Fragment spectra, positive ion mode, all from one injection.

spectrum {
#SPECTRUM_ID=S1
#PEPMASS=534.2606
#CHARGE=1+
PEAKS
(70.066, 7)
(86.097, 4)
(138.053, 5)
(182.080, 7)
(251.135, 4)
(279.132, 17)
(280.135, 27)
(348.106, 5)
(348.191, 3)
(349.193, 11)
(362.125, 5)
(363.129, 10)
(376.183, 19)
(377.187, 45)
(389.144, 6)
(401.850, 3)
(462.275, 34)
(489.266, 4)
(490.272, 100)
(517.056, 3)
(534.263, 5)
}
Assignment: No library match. Formula: undetermined. Mass differences fit CO2 to 490.272. Fragments with one fitting formula: 70.066 C4H8N+. It comes off at 753 s.

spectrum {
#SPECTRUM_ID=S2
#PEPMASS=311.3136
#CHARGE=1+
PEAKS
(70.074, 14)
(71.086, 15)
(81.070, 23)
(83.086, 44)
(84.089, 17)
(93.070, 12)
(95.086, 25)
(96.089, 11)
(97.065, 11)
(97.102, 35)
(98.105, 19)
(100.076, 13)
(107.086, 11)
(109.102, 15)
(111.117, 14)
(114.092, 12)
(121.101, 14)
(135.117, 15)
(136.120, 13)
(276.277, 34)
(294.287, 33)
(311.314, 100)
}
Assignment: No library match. Formula: undetermined. Mass differences fit NH3 to 294.287, H2O + NH3 to 276.277. Fragments with one fitting formula: 111.117 C8H15+, 109.102 C8H13+, 107.086 C8H11+, 100.076 C5H10NO+, 97.102 C7H13+, 97.065 C6H9O+, 95.086 C7H11+, 93.070 C7H9+, 83.086 C6H11+, 81.070 C6H9+, 71.086 C5H11+. It comes off at 732 s.

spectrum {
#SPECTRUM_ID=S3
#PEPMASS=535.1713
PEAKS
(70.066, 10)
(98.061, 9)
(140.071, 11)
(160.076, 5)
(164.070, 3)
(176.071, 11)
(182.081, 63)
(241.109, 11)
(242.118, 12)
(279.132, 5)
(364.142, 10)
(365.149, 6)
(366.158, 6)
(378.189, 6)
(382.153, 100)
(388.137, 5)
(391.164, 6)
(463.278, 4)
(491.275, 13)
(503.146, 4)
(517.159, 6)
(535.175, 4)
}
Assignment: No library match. Formula: undetermined. Fragments with one fitting formula: 140.071 C7H10NO2+, 98.061 C5H8NO+. It comes off at 730 s.

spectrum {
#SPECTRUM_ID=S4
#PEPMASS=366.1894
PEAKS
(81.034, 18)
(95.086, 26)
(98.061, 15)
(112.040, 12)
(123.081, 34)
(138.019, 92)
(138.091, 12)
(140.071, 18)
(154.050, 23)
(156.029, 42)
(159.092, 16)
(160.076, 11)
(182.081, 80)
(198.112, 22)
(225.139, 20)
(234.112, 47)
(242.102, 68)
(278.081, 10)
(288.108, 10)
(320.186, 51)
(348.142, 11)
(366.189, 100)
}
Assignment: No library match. Formula: undetermined. Mass differences fit CH2O2 to 320.186. Fragments with one fitting formula: 159.092 C10H11N2+, 154.050 C7H8NO3+, 140.071 C7H10NO2+, 138.091 C8H12NO+, 123.081 C8H11O+, 112.040 C5H6NO2+, 98.061 C5H8NO+, 95.086 C7H11+, 81.034 C5H5O+. Commonly read as 159.092 (tryptophan immonium), though other structures fit. It comes off at 731 s.

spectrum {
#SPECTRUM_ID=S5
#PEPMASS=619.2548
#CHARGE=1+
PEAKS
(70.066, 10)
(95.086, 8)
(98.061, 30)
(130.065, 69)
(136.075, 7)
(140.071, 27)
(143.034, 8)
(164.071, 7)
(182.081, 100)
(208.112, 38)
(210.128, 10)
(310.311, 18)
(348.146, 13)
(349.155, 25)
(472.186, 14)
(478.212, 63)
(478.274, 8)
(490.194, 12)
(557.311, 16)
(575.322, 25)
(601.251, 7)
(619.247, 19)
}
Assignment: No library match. Formula: undetermined. Fragments with one fitting formula: 143.034 C6H7O4+, 140.071 C7H10NO2+, 130.065 C9H8N+, 98.061 C5H8NO+, 95.086 C7H11+, 70.066 C4H8N+. Commonly read as 130.065 (indole methylene), though other structures fit. It comes off at 728 s.

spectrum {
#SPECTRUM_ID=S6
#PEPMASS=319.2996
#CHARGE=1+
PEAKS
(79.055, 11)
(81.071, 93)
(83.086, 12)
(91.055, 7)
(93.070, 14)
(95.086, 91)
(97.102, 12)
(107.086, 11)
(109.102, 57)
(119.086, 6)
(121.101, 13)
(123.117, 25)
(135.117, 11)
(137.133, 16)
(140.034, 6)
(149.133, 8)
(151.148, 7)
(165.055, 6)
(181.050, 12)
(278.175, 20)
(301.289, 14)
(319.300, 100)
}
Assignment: Ion C22H39O+, likely [M+H-H2O]+ of C22H40O2; structure open. It comes off at 758 s.
Peak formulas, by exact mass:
79.055 C6H7+
81.071 C6H9+
83.086 C6H11+
91.055 C7H7+
93.070 C7H9+
95.086 C7H11+
97.102 C7H13+
107.086 C8H11+
109.102 C8H13+
119.086 C9H11+
121.101 C9H13+
123.117 C9H15+
135.117 C10H15+
137.133 C10H17+
149.133 C11H17+
151.148 C11H19+
301.289 C22H37+ loss of H2O
319.300 precursor

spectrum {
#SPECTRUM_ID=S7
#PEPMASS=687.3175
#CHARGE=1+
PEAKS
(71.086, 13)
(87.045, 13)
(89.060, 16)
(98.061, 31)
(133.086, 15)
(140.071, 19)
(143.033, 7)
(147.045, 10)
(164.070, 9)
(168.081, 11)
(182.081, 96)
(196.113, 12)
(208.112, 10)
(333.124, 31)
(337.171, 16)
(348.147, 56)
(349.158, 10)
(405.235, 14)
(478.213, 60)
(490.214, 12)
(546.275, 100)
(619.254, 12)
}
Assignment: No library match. Formula: undetermined. Fragments with one fitting formula: 140.071 C7H10NO2+, 133.086 C6H13O3+, 98.061 C5H8NO+, 89.060 C4H9O2+, 87.045 C4H7O2+, 71.086 C5H11+. Commonly read as 89.060 (polyethylene glycol unit), though other structures fit. It comes off at 745 s.

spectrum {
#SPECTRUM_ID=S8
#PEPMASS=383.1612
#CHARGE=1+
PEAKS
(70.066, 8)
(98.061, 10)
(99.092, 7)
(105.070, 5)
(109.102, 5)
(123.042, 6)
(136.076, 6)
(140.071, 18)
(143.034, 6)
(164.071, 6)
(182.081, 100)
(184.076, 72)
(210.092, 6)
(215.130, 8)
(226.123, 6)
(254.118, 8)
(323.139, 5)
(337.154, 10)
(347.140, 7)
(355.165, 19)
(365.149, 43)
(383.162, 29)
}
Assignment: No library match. Formula: undetermined. Fragments with one fitting formula: 140.071 C7H10NO2+, 136.076 C8H10NO+, 99.092 C5H11N2+, 98.061 C5H8NO+, 70.066 C4H8N+. It comes off at 730 s.

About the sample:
MS platform: Q Exactive
Run type: blank
Title: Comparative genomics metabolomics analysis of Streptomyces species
